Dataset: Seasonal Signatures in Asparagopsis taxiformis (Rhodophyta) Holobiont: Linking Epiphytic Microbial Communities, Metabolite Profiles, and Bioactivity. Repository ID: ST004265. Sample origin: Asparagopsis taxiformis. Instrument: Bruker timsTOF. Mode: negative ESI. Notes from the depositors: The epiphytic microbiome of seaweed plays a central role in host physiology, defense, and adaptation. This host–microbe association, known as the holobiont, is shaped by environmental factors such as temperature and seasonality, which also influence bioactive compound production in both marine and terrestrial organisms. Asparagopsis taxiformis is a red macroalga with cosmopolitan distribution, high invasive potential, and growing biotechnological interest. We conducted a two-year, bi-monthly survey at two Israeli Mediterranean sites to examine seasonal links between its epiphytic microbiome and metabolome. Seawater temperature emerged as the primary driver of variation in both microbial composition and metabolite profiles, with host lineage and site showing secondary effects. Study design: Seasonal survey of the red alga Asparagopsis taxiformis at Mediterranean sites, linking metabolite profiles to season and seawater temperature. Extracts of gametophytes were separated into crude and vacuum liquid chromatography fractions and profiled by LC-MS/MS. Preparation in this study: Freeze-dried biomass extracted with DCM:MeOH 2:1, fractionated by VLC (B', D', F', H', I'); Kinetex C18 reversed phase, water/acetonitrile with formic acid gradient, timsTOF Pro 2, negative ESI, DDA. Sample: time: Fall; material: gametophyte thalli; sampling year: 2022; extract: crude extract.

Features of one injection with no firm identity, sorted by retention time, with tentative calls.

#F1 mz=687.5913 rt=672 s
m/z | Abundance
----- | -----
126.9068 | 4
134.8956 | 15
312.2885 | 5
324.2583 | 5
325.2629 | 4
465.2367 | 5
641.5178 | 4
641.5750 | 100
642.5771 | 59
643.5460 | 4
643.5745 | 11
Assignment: Likely inorganic or metal-containing ion.

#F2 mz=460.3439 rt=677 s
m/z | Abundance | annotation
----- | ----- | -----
131.0691 | 15 | 
138.0559 | 100 | C7H8NO2-
164.0350 | 21 | C8H6NO3-
460.3436 | 74 | precursor
Assignment: Ion formula probably C28H46NO4-.
Candidates for C28H47NO4 [M-H]-, with the chance of each: CC(=CCOC(=O)CCC1=C(C)C(O)=NC1=O)CCCC(C)CCCC(C)CCCC(C)C: 0.28 | other: 0.72

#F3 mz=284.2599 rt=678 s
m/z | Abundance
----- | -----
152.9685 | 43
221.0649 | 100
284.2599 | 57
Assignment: Ion formula probably C17H34NO2-. This scan alone may not settle the call. Much of the strong signal is not assigned to this ion.

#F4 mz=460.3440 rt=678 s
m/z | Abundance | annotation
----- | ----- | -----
138.0564 | 100 | C7H8NO2-
308.6772 | 23 | 
460.3434 | 53 | precursor
Assignment: Ion formula C28H46NO4-; adduct and structure open. This scan alone may not settle the call.
Candidates for C28H47NO4 [M-H]-, with the chance of each: CC(=CCOC(=O)CCC1=C(C)C(O)=NC1=O)CCCC(C)CCCC(C)CCCC(C)C: 0.22 | other: 0.78

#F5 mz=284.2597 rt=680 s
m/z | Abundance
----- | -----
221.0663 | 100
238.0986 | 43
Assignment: Ion formula probably C17H34NO2-. This scan alone may not settle the call. Much of the strong signal is not assigned to this ion.

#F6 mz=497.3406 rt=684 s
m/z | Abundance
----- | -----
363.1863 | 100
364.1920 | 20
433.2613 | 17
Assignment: Ion formula probably C29H50ClO4-. This ion alone may not settle the call. Much of the strong signal is not assigned to this ion.

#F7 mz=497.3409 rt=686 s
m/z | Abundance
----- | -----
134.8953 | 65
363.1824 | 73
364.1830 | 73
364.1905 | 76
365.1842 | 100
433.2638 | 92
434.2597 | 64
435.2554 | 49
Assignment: Ion formula probably C29H50ClO4-. This ion alone may not settle the call. Much of the strong signal is not assigned to this ion.

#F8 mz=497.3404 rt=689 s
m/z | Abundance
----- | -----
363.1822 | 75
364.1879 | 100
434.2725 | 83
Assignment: Ion formula probably C29H50ClO4-. This ion alone may not settle the call. Much of the strong signal is not assigned to this ion.

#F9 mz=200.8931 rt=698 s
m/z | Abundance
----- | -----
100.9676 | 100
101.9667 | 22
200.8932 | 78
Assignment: Likely inorganic or metal-containing ion.

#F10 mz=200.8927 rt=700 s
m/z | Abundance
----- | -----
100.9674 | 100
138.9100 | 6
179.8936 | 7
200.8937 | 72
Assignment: Likely inorganic or metal-containing ion.

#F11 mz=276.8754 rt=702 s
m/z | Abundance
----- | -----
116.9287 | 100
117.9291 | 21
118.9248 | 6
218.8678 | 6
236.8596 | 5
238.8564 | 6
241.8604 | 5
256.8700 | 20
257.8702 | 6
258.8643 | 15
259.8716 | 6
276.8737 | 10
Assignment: Likely inorganic or metal-containing ion.

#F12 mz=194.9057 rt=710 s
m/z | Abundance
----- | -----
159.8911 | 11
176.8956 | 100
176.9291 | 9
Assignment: Likely inorganic or metal-containing ion. This scan alone may not settle the call.

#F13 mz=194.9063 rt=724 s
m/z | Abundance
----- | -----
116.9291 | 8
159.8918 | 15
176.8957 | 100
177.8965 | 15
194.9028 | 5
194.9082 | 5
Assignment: Likely inorganic or metal-containing ion.

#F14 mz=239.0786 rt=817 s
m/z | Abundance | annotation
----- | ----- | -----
152.9687 | 28 | C2HO8- (C6H14 lost)
221.0671 | 100 | C8H13O7- (H2O lost)
222.0680 | 41 | 
Assignment: Ion C8H15O8-, likely [M-H]- of C8H16O8; structure open. This scan alone may not settle the call.

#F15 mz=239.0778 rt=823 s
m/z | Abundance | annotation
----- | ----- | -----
134.9268 | 12 | 
206.0363 | 7 | 
221.0677 | 100 | C8H13O7- (H2O lost)
221.8612 | 11 | 
222.0626 | 14 | 
223.0471 | 9 | 
Assignment: Ion formula probably C8H15O8-. This scan alone may not settle the call.

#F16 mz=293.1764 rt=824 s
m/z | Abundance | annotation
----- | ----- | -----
188.9402 | 3 | 
192.1128 | 7 | 
218.0960 | 5 | 
220.1464 | 48 | C14H20O2-•
221.1545 | 100 | C14H21O2- (C3H4O2 lost)
222.1591 | 10 | 
236.1064 | 41 | C13H16O4-•
237.1083 | 12 | 
Assignment: Tentatively CC(C)(C)C1=CC(O)(CCC(=O)O)C=C(C(C)(C)C)C1=O or a related isomer (C17H26O4, [M-H]-).
Candidates for C17H26O4 [M-H]-, with the chance of each: CC(C)(C)C1=CC(O)(CCC(=O)O)C=C(C(C)(C)C)C1=O: 0.34 | 2-(3,5-ditert-butyl-4-hydroxyphenoxy)propanoic acid, CC(Oc1cc(C(C)(C)C)c(O)c(C(C)(C)C)c1)C(=O)O: 0.10 | other: 0.56

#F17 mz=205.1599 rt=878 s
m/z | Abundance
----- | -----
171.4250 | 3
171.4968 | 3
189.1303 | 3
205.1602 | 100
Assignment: Ion formula C14H21O-; adduct and structure open. This scan alone may not settle the call.

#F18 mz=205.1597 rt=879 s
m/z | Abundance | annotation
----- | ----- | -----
187.9791 | 4 | 
189.1295 | 7 | C13H17O- (CH4 lost)
205.1594 | 100 | precursor
Assignment: Ion C14H21O-, likely [M-H]- of C14H22O; structure open.
Candidates for C14H22O [M-H]-, with the chance of each: 2,4-di-tert-Butylphenol, CC(C)(C)c1ccc(O)c(C(C)(C)C)c1: 0.10 | 2,5-Di-tert-butylphenol, CC(C)(C)c1ccc(C(C)(C)C)c(O)c1: 0.07 | 2,6-Di-tert-butylphenol, CC(C)(C)c1cccc(C(C)(C)C)c1O: 0.05 | 3,5-Di-tert-butylphenol, CC(C)(C)c1cc(O)cc(C(C)(C)C)c1: 0.05 | other: 0.73

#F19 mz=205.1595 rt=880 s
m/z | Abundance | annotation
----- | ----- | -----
164.8871 | 6 | 
189.1286 | 9 | C13H17O- (CH4 lost)
205.1597 | 100 | precursor
Assignment: Ion C14H21O-, likely [M-H]- of C14H22O; structure open. This scan alone may not settle the call.
Candidates for C14H22O [M-H]-, with the chance of each: 2,4-di-tert-Butylphenol, CC(C)(C)c1ccc(O)c(C(C)(C)C)c1: 0.08 | 2,5-Di-tert-butylphenol, CC(C)(C)c1ccc(C(C)(C)C)c(O)c1: 0.04 | 2,6-Di-tert-butylphenol, CC(C)(C)c1cccc(C(C)(C)C)c1O: 0.03 | other: 0.85

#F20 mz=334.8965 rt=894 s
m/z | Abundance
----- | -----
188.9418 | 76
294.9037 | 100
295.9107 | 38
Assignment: Likely inorganic or metal-containing ion.

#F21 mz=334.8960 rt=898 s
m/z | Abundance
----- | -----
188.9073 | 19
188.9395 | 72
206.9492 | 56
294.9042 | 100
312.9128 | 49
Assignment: Likely inorganic or metal-containing ion.

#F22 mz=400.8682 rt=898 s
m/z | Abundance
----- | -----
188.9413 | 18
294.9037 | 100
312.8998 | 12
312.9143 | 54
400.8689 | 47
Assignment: Likely inorganic or metal-containing ion.

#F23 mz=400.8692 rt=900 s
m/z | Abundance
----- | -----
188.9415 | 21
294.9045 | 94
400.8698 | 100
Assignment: Likely inorganic or metal-containing ion. This scan alone may not settle the call.
